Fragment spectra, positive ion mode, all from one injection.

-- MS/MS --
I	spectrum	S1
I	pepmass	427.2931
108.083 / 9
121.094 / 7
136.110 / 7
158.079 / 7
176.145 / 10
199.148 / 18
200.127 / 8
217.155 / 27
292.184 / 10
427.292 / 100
Tentative composition C26H39N2O3+. Another ion of the same compound would help confirm this. Estimated probability 0.59. RT = 239 s.
Fragment ions: 427.292 = C26H39N2O3+ precursor; 217.155 = C10H21N2O3+; 200.127 = C10H18NO3+; 199.148 = C15H19+

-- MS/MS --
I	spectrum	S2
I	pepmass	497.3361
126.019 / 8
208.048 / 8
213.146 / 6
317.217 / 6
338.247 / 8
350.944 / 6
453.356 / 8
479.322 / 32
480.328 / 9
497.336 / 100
Candidate ion formulas, none certain: C23H50N2O7P+ (77% of fragment height). By mass alone: 126.019 C5H4NO3+. RT = 255 s

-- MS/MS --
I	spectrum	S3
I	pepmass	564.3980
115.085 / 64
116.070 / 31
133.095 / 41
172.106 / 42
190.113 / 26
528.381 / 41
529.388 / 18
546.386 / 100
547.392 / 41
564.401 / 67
Tentative composition C31H54N3O6+. Estimated probability 0.80. RT = 259 s.
Fragment ions: 564.401 = C31H54N3O6+ precursor; 546.386 = C31H52N3O5+; 528.381 = C31H50N3O4+; 172.106 = C7H14N3O2+; 116.070 = C5H10NO2+; 115.085 = C5H11N2O+

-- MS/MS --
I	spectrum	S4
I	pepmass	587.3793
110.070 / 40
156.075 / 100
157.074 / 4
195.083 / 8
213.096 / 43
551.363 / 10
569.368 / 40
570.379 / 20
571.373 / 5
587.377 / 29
Ion C32H51N4O6+, likely [M+H]+ of C32H50N4O6; structure open. Estimated probability 0.99. RT = 262 s.
Fragment ions: 587.377 = C32H51N4O6+ precursor; 569.368 = C32H49N4O5+; 551.363 = C32H47N4O4+; 213.096 = C8H13N4O3+; 110.070 = C5H8N3+
Ranked candidates for C32H50N4O6 [M+H]+: 11% CC(CCC(=O)NCC(=O)NC(Cc1cnc[nH]1)C(=O)O)C1CCC2C3CC(O)C4CC(O)CCC4(C)C3CCC12C (in silico); 8% CC(CCC(=O)NCC(=O)NC(Cc1cnc[nH]1)C(=O)O)C1CCC2C3C(O)CC4CC(O)CCC4(C)C3CCC12C (in silico); 81% none of these

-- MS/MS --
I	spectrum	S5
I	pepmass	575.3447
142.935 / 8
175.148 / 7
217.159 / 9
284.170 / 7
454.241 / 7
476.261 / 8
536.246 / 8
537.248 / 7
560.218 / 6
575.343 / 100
Likely CC(CCC(O)C(C)C(=O)NCCS(=O)(=O)O)C1CCC2C3C(O)CC4CC(O)CCC4(C)C3CC(O)C12C or a close isomer (C29H51NO8S, [M+H]+). The selected precursor is its M+1 isotope peak. Estimated probability 0.78. RT = 277 s

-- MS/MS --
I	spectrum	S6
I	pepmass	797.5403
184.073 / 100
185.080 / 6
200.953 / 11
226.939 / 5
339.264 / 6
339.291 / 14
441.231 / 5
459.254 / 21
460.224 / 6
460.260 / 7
Tentative composition C42H80NNaO9P+. The selected precursor is its M+1 isotope peak. Estimated probability 0.67. RT = 488 s

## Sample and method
Source given for the study: animalia
Instrument: maXis
Preparation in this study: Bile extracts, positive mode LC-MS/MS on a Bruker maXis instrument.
Method: positive mode LC-MS/MS, maXis
Material: bile
Data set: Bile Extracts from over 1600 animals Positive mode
